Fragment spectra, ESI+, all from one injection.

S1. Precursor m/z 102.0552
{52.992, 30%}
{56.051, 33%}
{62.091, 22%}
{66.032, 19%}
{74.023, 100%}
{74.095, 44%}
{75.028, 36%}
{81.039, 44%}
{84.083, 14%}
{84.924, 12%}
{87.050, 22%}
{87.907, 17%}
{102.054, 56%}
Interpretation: The ion is C4H8NO2+. May be an in-source fragment. CE 4.

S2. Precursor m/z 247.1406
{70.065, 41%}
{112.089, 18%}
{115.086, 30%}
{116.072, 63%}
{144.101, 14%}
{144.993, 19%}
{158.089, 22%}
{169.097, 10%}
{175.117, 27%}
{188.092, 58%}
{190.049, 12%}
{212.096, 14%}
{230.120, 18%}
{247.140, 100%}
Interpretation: Ion C9H19N4O4+, likely [M+H]+ of C9H18N4O4; structure open. CE 4.

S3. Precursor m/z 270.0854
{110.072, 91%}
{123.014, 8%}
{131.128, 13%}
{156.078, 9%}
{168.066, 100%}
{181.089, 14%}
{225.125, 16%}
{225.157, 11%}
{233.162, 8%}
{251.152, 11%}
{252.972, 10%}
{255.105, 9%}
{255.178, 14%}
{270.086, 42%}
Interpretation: Tentatively N-acetylhomocitrulline, CC(=O)NC(CCCCNC(N)=O)C(=O)O (C9H17N3O4, [M+K]+). Class: Carboxylic acids and derivatives. This ion alone may not settle the call. CE 4.
Peak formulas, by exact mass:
- 270.086 = precursor
- 168.066 = C8H10NO3+
- 156.078 = C6H10N3O2+
- 110.072 = C5H8N3+

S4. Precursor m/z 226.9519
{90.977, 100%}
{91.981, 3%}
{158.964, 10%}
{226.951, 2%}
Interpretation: Probably not a sample metabolite as such: salt cluster ion, C3HO4F3Na3+. CE 4.

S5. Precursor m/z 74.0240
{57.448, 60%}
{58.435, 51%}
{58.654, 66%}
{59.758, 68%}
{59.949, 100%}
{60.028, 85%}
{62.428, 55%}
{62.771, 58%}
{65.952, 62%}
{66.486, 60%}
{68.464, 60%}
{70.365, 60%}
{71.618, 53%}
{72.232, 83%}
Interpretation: Best ion formula, uncertain: C2H4NO2+. May be an in-source fragment. Much of the strong signal is not assigned to this ion. CE 4.

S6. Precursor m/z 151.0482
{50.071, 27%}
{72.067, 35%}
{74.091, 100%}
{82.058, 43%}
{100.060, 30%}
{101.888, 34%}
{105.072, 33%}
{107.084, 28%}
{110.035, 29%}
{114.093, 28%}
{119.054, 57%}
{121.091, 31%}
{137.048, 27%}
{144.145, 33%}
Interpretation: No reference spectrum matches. Formula: undetermined. Low-mass fragments fit 110.035 C4H4N3O+. CE 4.

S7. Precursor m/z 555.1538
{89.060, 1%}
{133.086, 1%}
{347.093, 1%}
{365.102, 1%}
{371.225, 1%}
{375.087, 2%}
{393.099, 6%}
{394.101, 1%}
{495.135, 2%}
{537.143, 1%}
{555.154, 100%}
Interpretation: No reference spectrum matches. Formula candidates: C28H28ClN2O8+ 0.14. Losses from the precursor: H2O to 537.143, C6H10O5 to 393.099. Low-mass fragments fit 89.060 C4H9O2+. CE 4.

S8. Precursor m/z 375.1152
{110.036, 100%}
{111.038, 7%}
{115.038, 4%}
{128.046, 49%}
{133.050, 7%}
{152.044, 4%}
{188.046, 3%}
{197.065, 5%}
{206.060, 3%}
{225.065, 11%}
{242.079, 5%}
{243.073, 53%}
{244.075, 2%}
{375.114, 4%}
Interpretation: [M+H]+ of C13H18N4O9, probably Nc1c(C(=O)NC(CC(=O)O)C(=O)O)ncn1C1OC(CO)C(O)C1O. Class: Purine nucleosides. CE 4.
Peak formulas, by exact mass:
- 375.114 = precursor
- 243.073 = C8H11N4O5+ from *n1cnc(C(=O)NC(CC(=O)O)C(=O)O)c1N
- 128.046 = C4H6N3O2+
- 110.036 = C4H4N3O+
Candidates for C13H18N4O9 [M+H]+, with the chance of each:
- Nc1c(C(=O)NC(CC(=O)O)C(=O)O)ncn1C1OC(CO)C(O)C1O, p=0.72
- not listed, p=0.28

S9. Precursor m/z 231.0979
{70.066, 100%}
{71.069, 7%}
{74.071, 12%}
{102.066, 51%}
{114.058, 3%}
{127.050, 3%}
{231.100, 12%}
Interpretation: Ion C9H15N2O5+, likely [M+H]+ of C9H14N2O5; structure open. The call may need more than this one scan. CE 4.
Peak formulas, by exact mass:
- 231.100 = precursor
- 70.066 = C4H8N+
Candidates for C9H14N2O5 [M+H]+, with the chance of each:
- H-Pro-Asp-OH, O=C(O)CC(NC(=O)C1CCCN1)C(=O)O, p=0.46
- not listed, p=0.54

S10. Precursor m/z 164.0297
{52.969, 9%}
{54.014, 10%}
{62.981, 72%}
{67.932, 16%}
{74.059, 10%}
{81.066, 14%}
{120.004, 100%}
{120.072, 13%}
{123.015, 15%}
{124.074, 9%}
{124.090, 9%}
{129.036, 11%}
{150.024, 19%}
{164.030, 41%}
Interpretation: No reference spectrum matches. Formula: undetermined. CE 4.

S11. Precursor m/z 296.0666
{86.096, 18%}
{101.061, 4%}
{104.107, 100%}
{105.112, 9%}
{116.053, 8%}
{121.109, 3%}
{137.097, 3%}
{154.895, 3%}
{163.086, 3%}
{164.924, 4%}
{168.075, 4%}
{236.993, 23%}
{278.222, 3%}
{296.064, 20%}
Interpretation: [M+K]+ of C8H20NO6P, probably Glycero-3-phosphocholine, C[N+](C)(C)CCOP(=O)([O-])OCC(O)CO. Class: Glycerophospholipids. This ion alone may not settle the call. CE 4.
Peak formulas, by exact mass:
- 296.064 = precursor
- 236.993 = C5H11KO6P+ from *CCOP(=O)([O-])OCC(O)CO
- 104.107 = C5H14NO+ choline
- 86.096 = C5H12N+

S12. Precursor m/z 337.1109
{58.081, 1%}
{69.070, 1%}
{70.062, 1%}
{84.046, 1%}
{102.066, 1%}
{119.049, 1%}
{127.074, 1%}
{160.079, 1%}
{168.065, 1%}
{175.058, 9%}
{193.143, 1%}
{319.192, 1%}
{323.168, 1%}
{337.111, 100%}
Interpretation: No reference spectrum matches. Formula: undetermined. Losses from the precursor: C6H10O5 to 175.058. Low-mass fragments fit 102.066 C3H8N3O+, 69.070 C5H9+. CE 4.

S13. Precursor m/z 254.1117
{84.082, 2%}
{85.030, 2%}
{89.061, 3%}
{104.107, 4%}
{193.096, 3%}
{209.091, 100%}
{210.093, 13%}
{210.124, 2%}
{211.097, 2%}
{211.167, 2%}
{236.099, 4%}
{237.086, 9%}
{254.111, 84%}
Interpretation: Best ion formula, uncertain: C9H17N3NaO4+. CE 4.
Peak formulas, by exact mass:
- 254.111 = precursor
- 237.086 = C9H14N2NaO4+
- 209.091 = C8H14N2NaO3+

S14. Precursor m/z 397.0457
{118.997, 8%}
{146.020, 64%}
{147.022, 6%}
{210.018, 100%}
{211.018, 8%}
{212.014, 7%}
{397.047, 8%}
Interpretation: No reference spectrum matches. Formula candidates: C14H13N4O8S+ 0.75. The first would be C14H12N4O8S as [M+H]+. Under C14H13N4O8S+: main product ions: 211.018 C8H7N2O3S+, 210.018 C4H8N3O5S+, 146.020 C3H4N3O4+, 118.997 C3H3O5+. CE 4.

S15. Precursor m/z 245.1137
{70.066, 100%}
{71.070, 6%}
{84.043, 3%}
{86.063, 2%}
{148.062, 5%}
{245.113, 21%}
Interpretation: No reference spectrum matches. Formula candidates: C10H17N2O5+ 0.85. The first would be C10H16N2O5 as [M+H]+. Low-mass fragments fit 70.066 C4H8N+. CE 4.

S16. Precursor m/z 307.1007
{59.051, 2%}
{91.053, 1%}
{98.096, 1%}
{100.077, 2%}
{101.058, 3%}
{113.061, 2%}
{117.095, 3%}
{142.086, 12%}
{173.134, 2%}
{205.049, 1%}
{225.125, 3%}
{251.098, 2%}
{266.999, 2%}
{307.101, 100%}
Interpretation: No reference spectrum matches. Formula: undetermined. Low-mass fragments fit 98.096 C6H12N+. CE 4.

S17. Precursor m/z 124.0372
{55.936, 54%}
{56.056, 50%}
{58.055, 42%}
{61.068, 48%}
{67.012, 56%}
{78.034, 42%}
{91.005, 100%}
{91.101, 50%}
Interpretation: The ion is C4H7NNaO2+. This ion alone may not settle the call. Much of the strong signal is not assigned to this ion. CE 4.

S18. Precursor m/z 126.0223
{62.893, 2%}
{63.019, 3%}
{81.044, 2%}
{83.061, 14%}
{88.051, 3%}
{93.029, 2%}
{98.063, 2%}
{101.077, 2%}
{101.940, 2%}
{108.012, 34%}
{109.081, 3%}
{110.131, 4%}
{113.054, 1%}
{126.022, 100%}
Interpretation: Tentatively Taurine, NCCS(=O)(=O)O (C2H7NO3S, [M+H]+). Class: Organic sulfonic acids and derivatives. CE 4.
Peak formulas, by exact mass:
- 126.022 = precursor
- 108.012 = C2H6NO2S+
Candidates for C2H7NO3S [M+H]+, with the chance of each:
- Taurine, NCCS(=O)(=O)O, p=0.64
- not listed, p=0.36

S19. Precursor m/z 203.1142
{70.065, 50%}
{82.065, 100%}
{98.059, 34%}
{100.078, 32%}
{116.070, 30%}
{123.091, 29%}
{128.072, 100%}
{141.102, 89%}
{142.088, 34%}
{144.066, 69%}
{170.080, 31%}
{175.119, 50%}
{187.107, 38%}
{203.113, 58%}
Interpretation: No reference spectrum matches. Formula: undetermined. Losses from the precursor: CO to 175.119. Low-mass fragments fit 144.066 C6H10NO3+, 141.102 C7H13N2O+, 123.091 C7H11N2+, 116.070 C5H10NO2+, 82.065 C5H8N+, 70.065 C4H8N+. CE 4.

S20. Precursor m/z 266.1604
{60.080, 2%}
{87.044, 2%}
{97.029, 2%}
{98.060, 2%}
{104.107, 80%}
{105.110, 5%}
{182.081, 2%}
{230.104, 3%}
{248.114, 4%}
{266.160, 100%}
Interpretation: [M]+ of C11H24NO6; a weak lead is C[N+](C)(C)CCOC1OC(CO)C(O)C(O)C1O or something close to it. Class: Organooxygen compounds. CE 4.
Peak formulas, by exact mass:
- 266.160 = precursor
- 104.107 = C5H14NO+
Candidates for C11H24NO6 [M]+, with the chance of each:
- C[N+](C)(C)CCOC1OC(CO)C(O)C(O)C1O, p=0.50
- C[N+](C)(C)CCOCC1OC(O)C(O)C(O)C1O, p=0.07
- not listed, p=0.43

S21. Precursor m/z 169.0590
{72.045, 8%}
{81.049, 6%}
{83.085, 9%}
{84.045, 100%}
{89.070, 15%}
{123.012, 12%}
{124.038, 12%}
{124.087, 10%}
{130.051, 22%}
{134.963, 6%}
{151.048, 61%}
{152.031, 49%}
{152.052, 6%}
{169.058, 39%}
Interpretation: Tentatively Glutamine, NC(=O)CCC(N)C(=O)O (C5H10N2O3, [M+Na]+). CE 4.
Peak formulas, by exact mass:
- 169.058 = precursor
- 152.031 = C5H7NNaO3+
- 151.048 = C5H8N2NaO2+
- 130.051 = C5H8NO3+
- 124.038 = C4H7NNaO2+
- 89.070 = C3H9N2O+
- 84.045 = C4H6NO+
- 72.045 = C3H6NO+
Candidates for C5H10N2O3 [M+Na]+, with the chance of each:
- Glutamine, NC(=O)CCC(N)C(=O)O, p=0.58
- not listed, p=0.42

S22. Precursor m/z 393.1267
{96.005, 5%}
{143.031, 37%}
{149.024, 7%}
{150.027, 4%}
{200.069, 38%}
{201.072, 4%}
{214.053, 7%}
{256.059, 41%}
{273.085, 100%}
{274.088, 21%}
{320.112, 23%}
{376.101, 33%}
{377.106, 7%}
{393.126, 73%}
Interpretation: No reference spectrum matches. Formula candidates: C13H21N4O10+ 0.27. Losses from the precursor: NH3 to 376.101. CE 4.

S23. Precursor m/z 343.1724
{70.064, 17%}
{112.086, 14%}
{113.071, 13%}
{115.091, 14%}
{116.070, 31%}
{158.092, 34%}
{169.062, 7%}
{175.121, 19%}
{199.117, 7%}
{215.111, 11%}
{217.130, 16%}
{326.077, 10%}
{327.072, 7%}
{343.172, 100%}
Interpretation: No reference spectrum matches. Formula candidates: C13H23N6O5+ 0.22. Low-mass fragments fit 116.070 C5H10NO2+, 113.071 C5H9N2O+. CE 4.

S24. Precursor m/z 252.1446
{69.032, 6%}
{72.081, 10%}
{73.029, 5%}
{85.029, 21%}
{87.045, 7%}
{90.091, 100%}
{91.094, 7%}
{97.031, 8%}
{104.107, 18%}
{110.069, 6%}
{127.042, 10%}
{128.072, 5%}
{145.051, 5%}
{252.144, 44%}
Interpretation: Ion C10H22NO6+, likely [M+H]+ of C10H21NO6; structure open. CE 4.
Peak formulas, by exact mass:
- 252.144 = precursor
- 104.107 = C5H14NO+
- 90.091 = C4H12NO+
- 87.045 = C4H7O2+
- 85.029 = C4H5O2+
- 73.029 = C3H5O2+
- 72.081 = C4H10N+

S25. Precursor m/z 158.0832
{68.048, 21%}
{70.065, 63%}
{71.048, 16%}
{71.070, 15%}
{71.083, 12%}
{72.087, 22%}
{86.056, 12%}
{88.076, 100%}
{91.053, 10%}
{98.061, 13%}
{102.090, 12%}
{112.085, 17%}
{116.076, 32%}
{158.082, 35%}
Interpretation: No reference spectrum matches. Formula: undetermined. Losses from the precursor: C2H4O2 to 98.061. Low-mass fragments fit 98.061 C5H8NO+, 88.076 C4H10NO+, 70.065 C4H8N+. CE 4.

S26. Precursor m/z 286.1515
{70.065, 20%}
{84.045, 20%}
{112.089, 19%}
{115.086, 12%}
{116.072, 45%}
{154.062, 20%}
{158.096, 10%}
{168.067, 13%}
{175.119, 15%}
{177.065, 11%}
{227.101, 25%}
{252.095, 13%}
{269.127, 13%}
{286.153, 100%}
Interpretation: Best ion formula, uncertain: C11H20N5O4+. The call may need more than this one scan. CE 4.
Peak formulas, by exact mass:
- 286.153 = precursor
- 177.065 = C9H9N2O2+
- 175.119 = C6H15N4O2+
- 154.062 = C6H8N3O2+
- 116.072 = C5H10NO2+
- 115.086 = C5H11N2O+
- 84.045 = C4H6NO+
- 70.065 = C4H8N+
Candidates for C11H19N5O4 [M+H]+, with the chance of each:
- NC(N)=NCCCC(NC(=O)C1CCC(=O)N1)C(=O)O, p=0.11
- not listed, p=0.89

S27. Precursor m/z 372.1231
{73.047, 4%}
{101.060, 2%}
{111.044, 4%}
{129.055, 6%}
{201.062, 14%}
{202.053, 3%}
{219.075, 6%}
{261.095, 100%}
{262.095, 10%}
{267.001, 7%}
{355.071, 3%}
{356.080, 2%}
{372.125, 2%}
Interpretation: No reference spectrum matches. Formula candidates: C15H22N3O6S+ 0.36. Low-mass fragments fit 129.055 C6H9O3+. CE 4.

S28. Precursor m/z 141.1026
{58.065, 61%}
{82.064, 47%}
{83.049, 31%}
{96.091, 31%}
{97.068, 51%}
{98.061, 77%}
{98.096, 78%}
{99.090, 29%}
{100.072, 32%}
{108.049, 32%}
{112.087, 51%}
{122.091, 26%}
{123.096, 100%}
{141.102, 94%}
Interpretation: Best ion formula, uncertain: C7H13N2O+. CE 4.

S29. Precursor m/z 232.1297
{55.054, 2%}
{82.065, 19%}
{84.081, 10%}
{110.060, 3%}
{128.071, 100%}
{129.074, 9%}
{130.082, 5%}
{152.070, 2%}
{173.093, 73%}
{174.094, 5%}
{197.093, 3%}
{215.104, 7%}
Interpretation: Tentatively N-acetylhomocitrulline, CC(=O)NC(CCCCNC(N)=O)C(=O)O (C9H17N3O4, [M+H]+). Class: Carboxylic acids and derivatives. CE 4.
Peak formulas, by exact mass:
- 173.093 = C7H13N2O3+
- 128.071 = C6H10NO2+
- 84.081 = C5H10N+
- 82.065 = C5H8N+
Candidates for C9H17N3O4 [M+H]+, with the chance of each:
- N-acetylhomocitrulline, CC(=O)NC(CCCCNC(N)=O)C(=O)O, p=0.54
- 6-acetamido-2-(carbamoylamino)hexanoic acid, CC(=O)NCCCCC(NC(N)=O)C(=O)O, p=0.04
- not listed, p=0.42
